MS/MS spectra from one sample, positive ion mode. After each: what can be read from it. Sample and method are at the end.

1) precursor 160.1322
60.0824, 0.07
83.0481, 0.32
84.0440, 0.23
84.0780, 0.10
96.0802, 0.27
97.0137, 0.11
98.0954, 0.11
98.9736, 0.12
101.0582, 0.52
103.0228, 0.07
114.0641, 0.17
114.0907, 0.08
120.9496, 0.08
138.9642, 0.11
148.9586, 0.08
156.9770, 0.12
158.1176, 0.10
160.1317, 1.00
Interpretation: Tentative composition C8H18NO2+. Retention time: 14 s.

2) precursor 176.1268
70.0646, 1.00 = C4H8N+
71.0679, 0.12
83.0479, 0.10 = C5H7O+ loss of C3H11NO2
84.0798, 0.11 = C5H10N+ loss of C3H8O3
87.0440, 0.14 = C4H7O2+ loss of C4H11NO
98.0596, 0.30 = C5H8NO+ loss of C3H10O2
112.0739, 0.10 = C6H10NO+ loss of C2H8O2
112.1099, 0.20 = C7H14N+ loss of CH2O2 + H2O
113.0705, 0.16
114.0545, 0.11 = C5H8NO2+ loss of C3H10O
116.0694, 0.14 = C5H10NO2+ loss of C3H8O
118.9196, 0.15
128.0698, 0.12 = C6H10NO2+ loss of C2H8O
136.9288, 0.14
140.1053, 0.30 = C8H14NO+ loss of 2 H2O
154.9399, 0.12
174.1112, 0.35
176.1263, 0.16 = precursor
Interpretation: Tentative composition C8H18NO3+. Retention time: 15 s.

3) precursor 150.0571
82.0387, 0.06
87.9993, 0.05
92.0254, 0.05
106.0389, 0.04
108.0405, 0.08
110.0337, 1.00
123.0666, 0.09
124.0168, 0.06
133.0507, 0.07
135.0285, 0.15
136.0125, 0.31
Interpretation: Tentative composition C5H12NO2S+. A better scan would help confirm this. Some main peaks are unassigned, so the spectrum may be mixed. Retention time: 20 s.

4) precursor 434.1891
127.0851, 0.10 = C6H11N2O+
151.0846, 0.06 = C8H11N2O+
159.0264, 0.05
159.0572, 0.06 = C6H11N2OS+
169.0956, 0.39 = C8H13N2O2+
198.1584, 0.05 = C10H20N3O+
201.0686, 0.27
235.0559, 0.06
240.1718, 0.08
257.1944, 0.08 = C12H25N4O2+
272.1419, 0.12 = C12H22N3O2S+
289.1665, 0.08
304.1147, 0.06 = C12H22N3O2S2+
306.1289, 0.12 = C12H24N3O2S2+
323.1564, 0.18 = C12H27N4O2S2+
392.1787, 0.16 = C15H30N5O3S2+ loss of C2H2O
416.1749, 0.13 = C17H30N5O3S2+ loss of H2O
434.1875, 1.00 = precursor
Interpretation: Likely formula C17H31N5O4S2 ([M+H]+, ion C17H32N5O4S2+). A better scan would help confirm this. Retention time: 23 s.

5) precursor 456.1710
84.0796, 0.03 = C5H10N+
169.0928, 0.04
201.0895, 0.02
220.1044, 0.05
248.1426, 0.03
262.1400, 0.03
279.1775, 0.14
280.1838, 0.03
296.1458, 0.02
303.1731, 0.03
326.0128, 0.03
345.1350, 0.05
371.1094, 0.03 = C16H23N2O4S2+ loss of CH8N3Na
390.2088, 0.16 = C17H29N5NaO4+ loss of H2S2
391.2143, 0.05
438.1609, 0.06 = C17H29N5NaO3S2+ loss of H2O
453.1855, 0.03
456.1709, 1.00 = precursor
Interpretation: Likely formula C17H31N5O4S2 ([M+Na]+, ion C17H31N5NaO4S2+). This ion alone may not settle the call. Retention time: 26 s.

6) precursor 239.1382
84.0800, 0.05 = C5H10N+
102.0905, 0.07 = C5H12NO+
106.0625, 0.09 = C7H8N+
110.0703, 0.07
123.0529, 0.06 = C6H7N2O+
124.0521, 0.05
124.9869, 0.04
132.0440, 0.04
132.0796, 0.08 = C9H10N+
136.0748, 0.10 = C8H10NO+
148.0363, 0.06
149.0392, 0.05
150.0536, 1.00 = C8H8NO2+ loss of C4H11NO
164.0680, 0.08 = C9H10NO2+ loss of C3H9NO
171.0069, 0.04
176.0687, 0.05 = C10H10NO2+ loss of C2H9NO
177.9106, 0.05
192.0909, 0.11
Interpretation: Likely formula C12H18N2O3 ([M+H]+, ion C12H19N2O3+). Retention time: 27 s.

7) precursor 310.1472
86.9873, 0.07 = C3H3OS+
100.0200, 0.18 = C4H6NS+
104.9996, 0.06 = C3H5O2S+
109.0627, 0.04 = C7H9O+
146.0257, 1.00 = C5H8NO2S+
162.0519, 0.05 = C9H8NO2+
260.9300, 0.04
261.1020, 0.05
264.1414, 0.05 = C15H22NOS+ loss of CH2O2
310.1455, 0.51 = precursor
Interpretation: Tentative composition C16H24NO3S+. Retention time: 139 s.
Candidates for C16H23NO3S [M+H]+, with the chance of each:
- CCC(C)(C)c1ccc(OCC2NC(C(=O)O)CS2)cc1, p=0.10
- Cc1ccc(C(C)(C)C)c(OCC2NC(C(=O)O)CS2)c1, p=0.08
- none of these, p=0.82

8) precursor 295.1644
101.0579, 0.06 = C5H9O2+
133.0751, 0.26 = C8H9N2+
136.0609, 0.23 = C4H10NO4+
162.0384, 0.10
177.1003, 0.07 = C10H13N2O+
195.1117, 0.90 = C10H15N2O2+
196.1151, 0.14
197.1317, 0.04
214.9109, 0.05
295.1653, 1.00 = precursor
Interpretation: Tentative composition C15H23N2O4+. Retention time: 140 s.

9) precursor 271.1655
81.0686, 0.03 = C6H9+
84.0789, 0.03 = C5H10N+
91.0534, 0.03 = C7H7+
94.0627, 0.05 = C6H8N+
96.0451, 0.03 = C5H6NO+
98.0955, 0.09 = C6H12N+
108.0811, 0.07 = C7H10N+
126.0883, 0.04 = C7H12NO+
136.0745, 0.20 = C8H10NO+
138.0853, 0.05
144.1031, 0.04
149.0117, 0.03
152.0697, 0.03 = C8H10NO2+
154.0855, 0.11 = C8H12NO2+
171.1127, 0.16 = C8H15N2O2+
224.9403, 0.04
253.1507, 0.08 = C13H21N2O3+ loss of H2O
271.1633, 1.00 = precursor
Interpretation: Likely formula C13H22N2O4 ([M+H]+, ion C13H23N2O4+). Retention time: 140 s.
Candidates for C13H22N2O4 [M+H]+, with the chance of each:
- O=C(O)CCCCN=CCC=NCCCCC(=O)O (in silico), p=0.10
- none of these, p=0.90

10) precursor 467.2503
149.0120, 0.04
169.0943, 0.05 = C8H13N2O2+
191.1160, 0.07 = C11H15N2O+
198.1202, 0.03 = C9H16N3O2+
252.1711, 0.06
296.1591, 0.05
318.2116, 0.04
319.2195, 0.04 = C15H31N2O5+
362.2019, 0.13 = C19H28N3O4+
363.2044, 0.05
379.2375, 0.03
379.2724, 0.05
380.2282, 0.04
382.2505, 0.05
423.2601, 0.08 = C21H35N4O5+ loss of CO2
425.2425, 0.06
464.2363, 0.03
467.2493, 1.00 = precursor
Interpretation: Likely formula C22H34N4O7 ([M+H]+, ion C22H35N4O7+). Likely class: Carboxylic acids and derivatives. A better scan would help confirm this. Retention time: 152 s.
Candidates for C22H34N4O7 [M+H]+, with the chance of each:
- CC(=O)NC(CCCCN=c1ccn(CCCCC(NC(C)=O)C(=O)O)c(C)c1O)C(=O)O, p=0.11
- none of these, p=0.89

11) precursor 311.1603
82.0642, 0.04 = C5H8N+
101.0567, 0.05
112.0388, 0.12 = C5H6NO2+
112.0858, 0.04
120.0791, 0.04 = C8H10N+
130.9973, 0.05 = C4H3O5+
136.0372, 0.12 = C7H6NO2+
149.0672, 0.06
150.0862, 0.05
193.0959, 0.36 = C10H13N2O2+
211.1070, 0.35 = C10H15N2O3+
212.1082, 0.07
237.1615, 0.04
242.9229, 0.04
250.9442, 0.05
293.1505, 0.05
309.1766, 0.05
311.1580, 1.00 = precursor
Interpretation: Tentative composition C15H23N2O5+. Retention time: 157 s.

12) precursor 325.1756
83.0484, 0.03 = C5H7O+
101.0580, 0.03 = C5H9O2+
120.0813, 0.01 = C8H10N+
124.0631, 0.02
125.0695, 0.05 = C6H9N2O+
126.0536, 0.08 = C6H8NO2+
151.0840, 0.02 = C8H11N2O+
163.0850, 0.03 = C9H11N2O+
179.0759, 0.01
189.1016, 0.01 = C11H13N2O+
207.1115, 0.23 = C11H15N2O2+
208.1131, 0.02
225.1223, 0.32 = C11H17N2O3+
226.1250, 0.06
244.9155, 0.02
262.9326, 0.02
307.1624, 0.10 = C16H23N2O4+ loss of H2O
325.1743, 1.00 = precursor
Interpretation: Likely formula C16H24N2O5 ([M+H]+, ion C16H25N2O5+). A better scan would help confirm this. Retention time: 165 s.

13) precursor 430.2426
81.0718, 0.05
84.0823, 0.05
102.0912, 0.05 = C5H12NO+
115.0365, 0.09 = C5H7O3+ (*C(=O)CCC(=O)OC)
123.1155, 0.10 = C9H15+
157.0649, 0.05 = C11H9O+
159.0640, 0.29 = C7H11O4+ (*CCOC(=O)CCC(=O)OC)
216.1208, 1.00 = C10H18NO4+
217.1272, 0.10
242.1367, 0.09 = C12H20NO4+
430.2388, 0.08 = precursor
Interpretation: Likely COC(=O)CCC(=O)OCCN1C(C)(C)CC(OC(=O)CCC(=O)OC)CC1(C)C (C21H35NO8, [M+H]+). Retention time: 204 s.
Candidates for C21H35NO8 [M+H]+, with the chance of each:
- COC(=O)CCC(=O)OCCN1C(C)(C)CC(OC(=O)CCC(=O)OC)CC1(C)C, p=0.76
- none of these, p=0.24

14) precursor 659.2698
163.0585, 0.07
329.1479, 0.08
335.1371, 0.24
474.2025, 0.24
475.2066, 0.11
476.2124, 0.06
615.2779, 1.00 = C32H40N4NaO7+ loss of CO2
616.2861, 0.31
617.2915, 0.08
657.3671, 0.27
Interpretation: Likely formula C33H40N4O9 ([M+Na]+, ion C33H40N4NaO9+). This ion alone may not settle the call. Retention time: 207 s.

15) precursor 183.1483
72.0798, 1.00 = C4H10N+
84.9588, 0.11
97.9658, 0.07
113.9627, 0.11
121.0315, 0.04
153.1013, 0.05 = C8H13N2O+ loss of C2H6
158.9701, 0.05
176.9766, 0.09
Interpretation: Tentative composition C10H19N2O+. Retention time: 219 s.

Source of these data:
Source: Mus musculus
Acquired on: maXis
This injection: genotype: TH-Cre; material: feces; treatment: activating DREADD virus with C21; time: before C21
